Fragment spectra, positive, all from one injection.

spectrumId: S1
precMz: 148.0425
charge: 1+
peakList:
- [125.961, 10000]
- [84.044, 6748, "C4H6NO+ (loss of CH4OS)"]
- [107.950, 5874]
- [130.966, 5859]
- [85.011, 4995, "C4H5S+ (loss of CH5NO2)"]
- [102.037, 4539, "C4H8NS+ (loss of CH2O2)"]
- [131.016, 4463, "C5H7O2S+ (loss of NH3)"]
- [130.050, 3733]
- [86.990, 3589, "C3H3OS+ (loss of C2H7NO)"]
- [58.995, 3340, "C2H3S+ (loss of C3H7NO2)"]
- [148.042, 3049, "C5H10NO2S+ precursor"]
- [105.000, 2947, "C3H5O2S+ (loss of C2H5N)"]
- [89.940, 2510]
- [76.022, 1866, "C2H6NS+ (loss of C3H4O2)"]
- [102.055, 1790, "C4H8NO2+ (loss of CH2S)"]
- [119.049, 1630]
- [71.929, 1465]
- [88.953, 791]
- [74.024, 779, "C2H4NO2+ (loss of C3H6S)"]
- [106.086, 739]
- [102.091, 692]
- [97.008, 681]
Call: C5H10NO2S+; most likely C5H9NO2S as [M+H]+. No structure assigned. Likely class: Carboxylic acids and derivatives. RT 23 s.
Chance of each structure: thiomorpholine-3-carboxylic acid, O=C(O)C1CSCCN1 as [M+H]+, p=0.20; Methionine sulfoxide, C[S+]([O-])CCC(N)C(=O)O as [M+H-H2O]+, p=0.04; 2-methyl-1,3-thiazolidine-4-carboxylic acid, CC1NC(C(=O)O)CS1 as [M+H]+, p=0.04; other, p=0.72

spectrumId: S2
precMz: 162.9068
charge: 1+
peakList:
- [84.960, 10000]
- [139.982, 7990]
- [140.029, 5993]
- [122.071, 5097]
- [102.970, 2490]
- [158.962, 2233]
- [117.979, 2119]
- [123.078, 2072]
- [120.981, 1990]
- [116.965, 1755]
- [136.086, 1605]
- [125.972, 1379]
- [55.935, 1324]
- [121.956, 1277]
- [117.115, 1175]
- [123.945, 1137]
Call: Reads as inorganic or metal-containing ion. RT 425 s.

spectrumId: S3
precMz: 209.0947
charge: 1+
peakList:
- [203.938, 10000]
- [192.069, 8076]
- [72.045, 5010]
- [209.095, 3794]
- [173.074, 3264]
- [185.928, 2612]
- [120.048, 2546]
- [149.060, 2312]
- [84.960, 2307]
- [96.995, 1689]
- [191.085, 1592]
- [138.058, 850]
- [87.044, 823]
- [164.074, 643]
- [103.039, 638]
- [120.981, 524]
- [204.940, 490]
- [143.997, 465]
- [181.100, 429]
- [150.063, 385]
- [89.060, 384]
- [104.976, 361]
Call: Losses from the precursor: NH3 to 192.069, H2O to 191.085, 2 H2O to 173.074. No confident formula. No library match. RT 56 s.

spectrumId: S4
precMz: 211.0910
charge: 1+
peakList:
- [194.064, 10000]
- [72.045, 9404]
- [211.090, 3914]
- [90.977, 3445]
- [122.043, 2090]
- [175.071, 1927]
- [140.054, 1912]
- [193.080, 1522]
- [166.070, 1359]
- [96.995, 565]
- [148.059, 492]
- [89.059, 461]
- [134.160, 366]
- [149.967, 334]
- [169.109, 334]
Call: Losses from the precursor: NH3 to 194.064, H2O to 193.080, 2 H2O to 175.071, CH3NO to 166.070. No confident formula. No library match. RT 574 s.

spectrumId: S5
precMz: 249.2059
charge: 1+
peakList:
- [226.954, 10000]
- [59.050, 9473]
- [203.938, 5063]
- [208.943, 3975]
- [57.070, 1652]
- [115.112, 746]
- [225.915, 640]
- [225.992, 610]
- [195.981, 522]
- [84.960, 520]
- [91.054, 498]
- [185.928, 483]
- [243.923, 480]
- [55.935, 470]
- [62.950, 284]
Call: Tentative composition C13H29O4+. Some main peaks are unassigned, so the spectrum may be mixed. RT 361 s.

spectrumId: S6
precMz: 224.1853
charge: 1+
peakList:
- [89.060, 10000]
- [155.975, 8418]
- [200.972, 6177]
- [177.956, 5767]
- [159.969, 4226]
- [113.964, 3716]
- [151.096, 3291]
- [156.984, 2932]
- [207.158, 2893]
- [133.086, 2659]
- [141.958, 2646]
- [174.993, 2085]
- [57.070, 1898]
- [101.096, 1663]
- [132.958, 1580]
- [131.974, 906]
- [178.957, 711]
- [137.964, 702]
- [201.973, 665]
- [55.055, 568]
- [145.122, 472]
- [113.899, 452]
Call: C10H22O4, seen as [M+NH4]+; assigned to Triethylene glycol monobutyl ether, CCCCOCCOCCOCCO. Some main peaks are unassigned, so the spectrum may be mixed. RT 277 s.

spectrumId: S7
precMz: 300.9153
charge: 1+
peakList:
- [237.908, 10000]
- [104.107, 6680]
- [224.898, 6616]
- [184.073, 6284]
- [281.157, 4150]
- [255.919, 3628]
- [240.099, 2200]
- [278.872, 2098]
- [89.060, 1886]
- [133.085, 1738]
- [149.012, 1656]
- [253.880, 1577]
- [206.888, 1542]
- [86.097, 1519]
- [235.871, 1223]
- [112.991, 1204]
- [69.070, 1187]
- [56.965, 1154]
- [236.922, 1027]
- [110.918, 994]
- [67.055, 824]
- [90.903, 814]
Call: No confident formula. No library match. RT 456 s.

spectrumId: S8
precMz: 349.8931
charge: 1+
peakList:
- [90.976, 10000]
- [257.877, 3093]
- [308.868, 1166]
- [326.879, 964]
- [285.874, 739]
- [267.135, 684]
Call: Reads as inorganic or metal-containing ion. RT 404 s.

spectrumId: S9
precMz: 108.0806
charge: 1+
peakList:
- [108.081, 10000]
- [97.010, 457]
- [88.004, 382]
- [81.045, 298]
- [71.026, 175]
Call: Ion formula C7H10N+; adduct and structure open. RT 27 s.

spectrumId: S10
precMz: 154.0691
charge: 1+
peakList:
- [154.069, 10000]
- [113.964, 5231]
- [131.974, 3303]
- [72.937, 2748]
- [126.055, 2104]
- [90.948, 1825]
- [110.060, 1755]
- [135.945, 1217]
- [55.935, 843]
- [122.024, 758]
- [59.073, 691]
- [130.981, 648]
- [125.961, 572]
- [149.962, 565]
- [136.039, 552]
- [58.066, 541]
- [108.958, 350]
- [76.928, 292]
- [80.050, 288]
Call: Tentative composition C7H9N2O2+. What was isolated is the M+1 isotope of that ion. RT 32 s.

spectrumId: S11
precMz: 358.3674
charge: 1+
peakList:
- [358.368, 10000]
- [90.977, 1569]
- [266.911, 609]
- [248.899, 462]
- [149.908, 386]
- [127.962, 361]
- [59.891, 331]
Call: Tentative composition C22H48NO2+. RT 417 s.

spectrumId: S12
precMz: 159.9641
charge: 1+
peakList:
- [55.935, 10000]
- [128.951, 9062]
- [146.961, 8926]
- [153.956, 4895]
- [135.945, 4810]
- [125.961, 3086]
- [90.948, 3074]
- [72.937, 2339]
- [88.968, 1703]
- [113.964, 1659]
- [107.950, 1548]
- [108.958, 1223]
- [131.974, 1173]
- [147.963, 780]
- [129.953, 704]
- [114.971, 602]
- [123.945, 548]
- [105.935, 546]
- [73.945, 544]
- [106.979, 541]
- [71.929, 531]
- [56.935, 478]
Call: Reads as inorganic or metal-containing ion. RT 36 s.

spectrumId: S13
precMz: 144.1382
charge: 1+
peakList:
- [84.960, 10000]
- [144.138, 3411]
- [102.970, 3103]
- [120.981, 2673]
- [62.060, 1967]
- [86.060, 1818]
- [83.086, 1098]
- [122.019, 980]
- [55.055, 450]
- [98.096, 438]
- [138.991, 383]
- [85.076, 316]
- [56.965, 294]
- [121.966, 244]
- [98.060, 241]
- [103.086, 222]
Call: Tentative composition C8H18NO+. This spectrum alone may not be enough to confirm it. Some main peaks are unassigned, so the spectrum may be mixed. RT 26 s.

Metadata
Organism or sample type: Homo sapiens
Acquired on: Q Exactive
Preparation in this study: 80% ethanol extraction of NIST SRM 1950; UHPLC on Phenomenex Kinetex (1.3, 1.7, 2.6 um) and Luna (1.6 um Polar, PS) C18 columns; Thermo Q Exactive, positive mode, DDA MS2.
Sample: extract: 80% ethanol; material: serum (NIST SRM 1950); dose: dilution factor 25; method: Luna 1.6 um C18 PS
Data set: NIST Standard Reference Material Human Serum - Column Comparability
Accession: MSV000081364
